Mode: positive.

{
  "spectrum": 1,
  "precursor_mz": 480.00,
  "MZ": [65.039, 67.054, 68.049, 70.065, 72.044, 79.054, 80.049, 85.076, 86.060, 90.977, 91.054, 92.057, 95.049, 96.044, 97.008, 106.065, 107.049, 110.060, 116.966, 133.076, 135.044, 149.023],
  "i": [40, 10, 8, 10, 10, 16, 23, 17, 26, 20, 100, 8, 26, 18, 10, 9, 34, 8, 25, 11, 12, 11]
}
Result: By mass alone: 133.076 C8H9N2+, 110.060 C6H8NO+, 107.049 C7H7O+, 106.065 C7H8N+, 96.044 C5H6NO+, 95.049 C6H7O+, 91.054 C7H7+, 86.060 C4H8NO+, 85.076 C4H9N2+, 80.049 C5H6N+, 79.054 C6H7+, 72.044 C3H6NO+, 70.065 C4H8N+, 68.049 C4H6N+, 67.054 C5H7+, 65.039 C5H5+. Possible markers: 91.054 (benzyl or tropylium). Retention 3.6 min.

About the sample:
Study organism: Water
Method: in-house method, reversed-phase LC-HRMS
Material: river water passive sampler extract
